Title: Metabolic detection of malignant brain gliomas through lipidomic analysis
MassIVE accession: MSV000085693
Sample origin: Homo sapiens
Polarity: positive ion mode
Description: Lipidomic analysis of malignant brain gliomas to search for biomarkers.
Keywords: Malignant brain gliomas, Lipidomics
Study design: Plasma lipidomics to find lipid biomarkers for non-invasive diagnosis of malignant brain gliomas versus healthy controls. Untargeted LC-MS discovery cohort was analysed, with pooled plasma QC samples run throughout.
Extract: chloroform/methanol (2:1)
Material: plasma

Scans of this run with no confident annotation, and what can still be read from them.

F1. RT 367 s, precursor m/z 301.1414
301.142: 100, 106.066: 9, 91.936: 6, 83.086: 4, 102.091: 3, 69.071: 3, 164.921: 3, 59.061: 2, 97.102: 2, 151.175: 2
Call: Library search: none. No formula scored well. Fragments with one fitting formula: 106.066 C7H8N+, 97.102 C7H13+, 83.086 C6H11+, 69.071 C5H9+, 59.061 C2H7N2+.

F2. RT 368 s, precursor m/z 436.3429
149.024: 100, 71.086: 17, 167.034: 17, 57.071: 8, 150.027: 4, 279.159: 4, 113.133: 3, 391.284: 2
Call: C26H46NO4+; most likely C26H42O4 as [M+NH4]+. No structure assigned. Class: Benzene and substituted derivatives.
Possible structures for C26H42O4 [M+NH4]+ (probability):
  Dinonyl phthalate, CCCCCCCCCOC(=O)c1ccccc1C(=O)OCCCCCCCCC 11%
  Octyl decyl phthalate, CCCCCCCCCCOC(=O)c1ccccc1C(=O)OCCCCCCCC 5%
  1-O-heptyl 2-O-undecyl benzene-1,2-dicarboxylate, CCCCCCCCCCCOC(=O)c1ccccc1C(=O)OCCCCCCC 4%
  bis(2-ethylheptyl) benzene-1,2-dicarboxylate, CCCCCC(CC)COC(=O)c1ccccc1C(=O)OCC(CC)CCCCC 3%
  other 77%
Peak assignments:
  57.071 = C4H9+
  71.086 = C5H11+
  149.024 = C8H5O3+
  167.034 = C8H7O4+

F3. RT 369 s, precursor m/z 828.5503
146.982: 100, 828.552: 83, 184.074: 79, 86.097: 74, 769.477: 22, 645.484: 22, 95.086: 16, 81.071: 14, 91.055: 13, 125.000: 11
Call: C46H80NNaO8P+; most likely C46H80NO8P as [M+Na]+. No structure assigned. Class: Glycerophospholipids.
Peak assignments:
  81.071 = C6H9+
  86.097 = C5H12N+
  91.055 = C7H7+
  95.086 = C7H11+
  146.982 = C2H5NaO4P+
  769.477 = C43H71NaO8P+ (C3H9N lost)
  828.552 = precursor

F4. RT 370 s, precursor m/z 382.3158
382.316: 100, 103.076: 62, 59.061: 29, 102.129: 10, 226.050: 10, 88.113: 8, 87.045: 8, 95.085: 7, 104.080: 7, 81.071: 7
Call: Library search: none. No formula scored well. Fragments with one fitting formula: 103.076 C5H11O2+, 102.129 C6H16N+, 95.085 C7H11+, 88.113 C5H14N+, 87.045 C4H7O2+, 81.071 C6H9+, 59.061 C2H7N2+.

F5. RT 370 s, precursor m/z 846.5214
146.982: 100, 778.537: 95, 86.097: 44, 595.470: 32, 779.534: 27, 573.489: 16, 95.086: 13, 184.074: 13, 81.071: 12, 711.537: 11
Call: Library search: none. No formula scored well. Fragments with one fitting formula: 95.086 C7H11+, 86.097 C5H12N+, 81.071 C6H9+.

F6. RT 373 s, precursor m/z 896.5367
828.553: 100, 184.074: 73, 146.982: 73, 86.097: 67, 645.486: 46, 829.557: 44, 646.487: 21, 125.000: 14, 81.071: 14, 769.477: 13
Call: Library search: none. No formula scored well. Fragments with one fitting formula: 86.097 C5H12N+, 81.071 C6H9+.

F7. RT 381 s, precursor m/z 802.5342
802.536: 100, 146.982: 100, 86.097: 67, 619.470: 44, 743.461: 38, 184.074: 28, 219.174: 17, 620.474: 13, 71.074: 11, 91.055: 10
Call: Composition C44H78NNaO8P+; not identified further. Class: Glycerophospholipids.
Peak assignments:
  86.097 = C5H12N+
  91.055 = C7H7+
  146.982 = C2H5NaO4P+
  802.536 = precursor

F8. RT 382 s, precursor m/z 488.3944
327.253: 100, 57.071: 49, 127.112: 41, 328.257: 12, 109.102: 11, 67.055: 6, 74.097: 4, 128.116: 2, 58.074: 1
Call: Tentative composition C27H54NO6+.
Peak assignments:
  57.071 = C4H9+
  67.055 = C5H7+
  109.102 = C8H13+
  127.112 = C8H15O+
  327.253 = C19H35O4+ (C8H19NO2 lost)

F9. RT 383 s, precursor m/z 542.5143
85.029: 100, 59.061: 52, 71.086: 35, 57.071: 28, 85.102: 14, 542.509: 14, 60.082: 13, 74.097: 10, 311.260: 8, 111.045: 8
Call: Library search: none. No formula scored well. Fragments with one fitting formula: 85.102 C6H13+, 85.029 C4H5O2+, 74.097 C4H12N+, 71.086 C5H11+, 60.082 C3H10N+, 59.061 C2H7N2+, 57.071 C4H9+.

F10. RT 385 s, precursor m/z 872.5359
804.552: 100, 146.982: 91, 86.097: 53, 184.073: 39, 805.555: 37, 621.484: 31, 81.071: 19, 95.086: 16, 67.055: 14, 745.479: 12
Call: Tentative composition C47H80NNaO10P+. This ion alone may not settle the call.
Peak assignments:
  67.055 = C5H7+
  81.071 = C6H9+
  86.097 = C5H12N+
  95.086 = C7H11+
  146.982 = C2H5NaO4P+
  745.479 = C41H71NaO8P+ (C6H9NO2 lost)

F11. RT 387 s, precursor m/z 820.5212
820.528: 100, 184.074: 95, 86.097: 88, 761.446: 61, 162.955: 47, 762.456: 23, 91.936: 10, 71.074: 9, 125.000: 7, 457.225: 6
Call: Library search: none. No formula scored well. Fragments with one fitting formula: 86.097 C5H12N+.

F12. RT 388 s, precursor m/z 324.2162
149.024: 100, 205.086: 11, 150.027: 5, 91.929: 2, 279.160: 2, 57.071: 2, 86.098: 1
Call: Tentatively 2-O-(3-methylbutyl) 1-O-pentyl benzene-1,2-dicarboxylate, CCCCCOC(=O)c1ccccc1C(=O)OCCC(C)C or a related isomer (C18H26O4, [M+NH4]+). Class: Benzene and substituted derivatives.
Peak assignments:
  149.024 = C8H5O3+ (C10H25NO lost)

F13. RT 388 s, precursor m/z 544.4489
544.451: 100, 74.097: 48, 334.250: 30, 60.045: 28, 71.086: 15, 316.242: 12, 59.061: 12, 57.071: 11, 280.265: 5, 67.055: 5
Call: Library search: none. Candidate ion formulas, none certain: C33H58N3O3+, score 0.28. Fragments with one fitting formula: 74.097 C4H12N+, 71.086 C5H11+, 67.055 C5H7+, 60.045 C2H6NO+, 59.061 C2H7N2+, 57.071 C4H9+.

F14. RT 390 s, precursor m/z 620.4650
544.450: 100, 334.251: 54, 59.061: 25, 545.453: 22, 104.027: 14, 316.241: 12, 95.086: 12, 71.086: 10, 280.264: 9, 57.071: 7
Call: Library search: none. Candidate ion formulas, none certain: C35H62N3O6+, score 0.39. Fragments with one fitting formula: 95.086 C7H11+, 71.086 C5H11+, 59.061 C2H7N2+, 57.071 C4H9+.

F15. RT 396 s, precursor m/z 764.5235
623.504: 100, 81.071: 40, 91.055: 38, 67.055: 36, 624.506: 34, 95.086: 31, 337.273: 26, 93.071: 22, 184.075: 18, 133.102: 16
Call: Composition C43H75NO8P+; not identified further. Class: Glycerophospholipids.
Peak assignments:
  67.055 = C5H7+
  81.071 = C6H9+
  91.055 = C7H7+
  93.071 = C7H9+
  95.086 = C7H11+
  133.102 = C10H13+
  184.075 = C5H15NO4P+
